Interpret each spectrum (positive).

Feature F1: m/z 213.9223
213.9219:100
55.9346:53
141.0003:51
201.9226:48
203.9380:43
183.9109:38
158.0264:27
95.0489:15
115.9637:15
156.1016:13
Likely inorganic or metal-containing ion. Estimated probability 0.80. Elutes at 1.5 min.

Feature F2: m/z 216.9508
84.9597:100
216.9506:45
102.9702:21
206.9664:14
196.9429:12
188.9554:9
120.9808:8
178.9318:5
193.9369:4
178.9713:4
Likely inorganic or metal-containing ion. Estimated probability 0.80. Elutes at 1.1 min.

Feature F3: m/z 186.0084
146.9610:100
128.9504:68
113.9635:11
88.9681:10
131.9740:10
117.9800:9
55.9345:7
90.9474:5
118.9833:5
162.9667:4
Likely inorganic or metal-containing ion. Estimated probability 0.80. Elutes at 1.3 min.

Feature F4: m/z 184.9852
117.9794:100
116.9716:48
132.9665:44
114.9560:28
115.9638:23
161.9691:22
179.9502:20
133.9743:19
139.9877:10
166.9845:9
Likely inorganic or metal-containing ion. Estimated probability 0.80. Elutes at 1.3 min.

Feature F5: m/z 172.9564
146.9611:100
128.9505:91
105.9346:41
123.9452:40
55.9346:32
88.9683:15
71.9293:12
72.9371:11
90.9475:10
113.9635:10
Likely inorganic or metal-containing ion. Estimated probability 0.80. Elutes at 1.3 min.

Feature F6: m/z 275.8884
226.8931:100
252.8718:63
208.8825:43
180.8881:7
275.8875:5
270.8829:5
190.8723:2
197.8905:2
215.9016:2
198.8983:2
Likely inorganic or metal-containing ion. Estimated probability 0.80. Elutes at 1.5 min.

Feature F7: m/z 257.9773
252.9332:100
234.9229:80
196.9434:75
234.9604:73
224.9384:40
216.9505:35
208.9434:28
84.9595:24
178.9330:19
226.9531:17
Likely inorganic or metal-containing ion. Estimated probability 0.80. Elutes at 1.1 min.

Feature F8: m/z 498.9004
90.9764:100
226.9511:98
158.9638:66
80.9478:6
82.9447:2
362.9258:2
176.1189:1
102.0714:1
Probably not a sample metabolite as such: salt cluster ion, C7H3O10F6Na6+. Estimated probability 0.96. Elutes at 1.1 min.

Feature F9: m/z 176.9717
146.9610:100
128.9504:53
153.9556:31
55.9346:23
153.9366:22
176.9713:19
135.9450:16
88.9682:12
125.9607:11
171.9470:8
Likely inorganic or metal-containing ion. Estimated probability 0.80. Elutes at 1.5 min.

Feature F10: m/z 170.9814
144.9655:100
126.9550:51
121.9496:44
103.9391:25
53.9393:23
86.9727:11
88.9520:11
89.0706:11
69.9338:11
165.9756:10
Likely inorganic or metal-containing ion. Estimated probability 0.80. Elutes at 1.3 min.

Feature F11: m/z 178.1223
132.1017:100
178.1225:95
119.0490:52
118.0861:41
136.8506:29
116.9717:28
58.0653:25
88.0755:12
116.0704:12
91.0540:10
Ion C11H16NO+, likely [M]+ of C11H16NO; structure open. Elutes at 1.3 min.

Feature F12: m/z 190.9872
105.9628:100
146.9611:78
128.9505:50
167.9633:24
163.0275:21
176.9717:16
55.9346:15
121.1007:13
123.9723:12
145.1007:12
Likely inorganic or metal-containing ion. Estimated probability 0.80. Elutes at 1.3 min.

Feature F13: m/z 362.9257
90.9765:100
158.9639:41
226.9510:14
Probably not a sample metabolite as such: salt cluster ion, C5H5O10Na6+. Estimated probability 0.94. Elutes at 1.1 min.

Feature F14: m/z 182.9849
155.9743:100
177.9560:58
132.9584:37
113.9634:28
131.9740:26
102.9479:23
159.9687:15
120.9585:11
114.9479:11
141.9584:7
Likely inorganic or metal-containing ion. Estimated probability 0.80. Elutes at 1.4 min.

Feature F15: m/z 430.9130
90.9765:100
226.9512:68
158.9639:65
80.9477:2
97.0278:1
Probably not a sample metabolite as such: salt cluster ion, C6H6O12Na7+. Estimated probability 0.84. Elutes at 1.1 min.

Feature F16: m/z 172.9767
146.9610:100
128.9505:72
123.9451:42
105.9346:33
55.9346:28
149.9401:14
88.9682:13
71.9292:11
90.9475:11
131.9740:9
Likely inorganic or metal-containing ion. Estimated probability 0.80. Elutes at 1.2 min.

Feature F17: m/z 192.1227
174.1124:100 "C8H16NO3+ (H2O lost)"
192.1228:87 "precursor"
118.0861:85 "C5H12NO2+ (C3H6O2 lost)"
151.9764:81
130.0861:56 "C6H12NO2+ (C2H6O2 lost)"
112.0755:52 "C6H10NO+ (C2H8O3 lost)"
174.0933:49
146.1174:34 "C7H16NO2+ (CH2O2 lost)"
174.1483:20
133.9657:16
Ion C8H18NO4+, likely [M+H]+ of C8H17NO4; structure open. Estimated probability 0.85. Elutes at 1.2 min.
Structure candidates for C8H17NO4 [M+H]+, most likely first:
  CC(C)C(NC(C)C(O)O)C(=O)O: 4%
  2-[bis(2-hydroxyethyl)amino]butanoic acid, CCC(C(=O)O)N(CCO)CCO: 4%
  Mycaminose, CC(O)C(O)C(C(O)C=O)N(C)C: 4%
  something else: 88%

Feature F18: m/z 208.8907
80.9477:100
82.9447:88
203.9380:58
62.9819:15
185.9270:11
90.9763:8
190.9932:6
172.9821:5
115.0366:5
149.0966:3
Likely inorganic or metal-containing ion. Estimated probability 0.80. Elutes at 1.2 min.

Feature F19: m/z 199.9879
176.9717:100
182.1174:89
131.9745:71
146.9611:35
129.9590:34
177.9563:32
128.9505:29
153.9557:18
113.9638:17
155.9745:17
Likely inorganic or metal-containing ion. Estimated probability 0.80. Elutes at 1.4 min.

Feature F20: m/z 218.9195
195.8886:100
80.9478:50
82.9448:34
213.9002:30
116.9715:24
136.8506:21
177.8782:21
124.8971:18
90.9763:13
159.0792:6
Likely inorganic or metal-containing ion. Estimated probability 0.65. Elutes at 1.2 min.

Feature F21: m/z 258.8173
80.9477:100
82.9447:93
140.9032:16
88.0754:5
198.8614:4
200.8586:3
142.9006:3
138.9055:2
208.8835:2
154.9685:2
Likely inorganic or metal-containing ion. Estimated probability 0.80. Elutes at 1.2 min.

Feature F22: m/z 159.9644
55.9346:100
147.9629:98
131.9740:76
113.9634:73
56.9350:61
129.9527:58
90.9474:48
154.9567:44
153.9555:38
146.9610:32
Likely inorganic or metal-containing ion. Estimated probability 0.80. Elutes at 1.5 min.

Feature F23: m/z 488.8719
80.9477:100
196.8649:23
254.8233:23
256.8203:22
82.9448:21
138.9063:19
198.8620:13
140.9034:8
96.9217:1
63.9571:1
Likely inorganic or metal-containing ion. Estimated probability 0.80. Elutes at 1.1 min.

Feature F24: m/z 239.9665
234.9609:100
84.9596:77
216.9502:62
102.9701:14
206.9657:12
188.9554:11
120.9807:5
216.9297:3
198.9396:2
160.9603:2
Likely inorganic or metal-containing ion. Estimated probability 0.80. Elutes at 1.1 min.

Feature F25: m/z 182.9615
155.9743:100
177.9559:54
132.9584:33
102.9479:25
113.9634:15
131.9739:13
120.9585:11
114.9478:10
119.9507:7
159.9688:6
Likely inorganic or metal-containing ion. Estimated probability 0.80. Elutes at 1.3 min.

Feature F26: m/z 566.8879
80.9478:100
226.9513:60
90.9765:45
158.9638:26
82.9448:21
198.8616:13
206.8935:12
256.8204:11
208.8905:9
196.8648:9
Likely inorganic or metal-containing ion. Estimated probability 0.65. Elutes at 1.1 min.

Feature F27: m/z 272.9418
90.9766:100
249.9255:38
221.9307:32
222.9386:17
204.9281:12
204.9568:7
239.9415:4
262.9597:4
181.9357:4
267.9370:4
Likely inorganic or metal-containing ion. Estimated probability 0.80. Elutes at 1.1 min.

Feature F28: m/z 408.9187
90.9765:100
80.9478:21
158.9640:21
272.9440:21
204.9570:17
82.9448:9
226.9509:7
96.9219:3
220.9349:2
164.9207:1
Likely inorganic or metal-containing ion. Estimated probability 0.80. Elutes at 1.1 min.

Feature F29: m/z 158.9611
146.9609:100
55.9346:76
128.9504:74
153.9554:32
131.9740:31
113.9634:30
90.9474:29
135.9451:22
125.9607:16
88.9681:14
Likely inorganic or metal-containing ion. Estimated probability 0.80. Elutes at 1.3 min.

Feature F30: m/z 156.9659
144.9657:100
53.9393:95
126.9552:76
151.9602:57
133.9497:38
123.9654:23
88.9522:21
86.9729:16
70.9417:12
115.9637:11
Likely inorganic or metal-containing ion. Estimated probability 0.80. Elutes at 1.5 min.

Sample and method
Run type: blank
Method: laboratory 16
Project: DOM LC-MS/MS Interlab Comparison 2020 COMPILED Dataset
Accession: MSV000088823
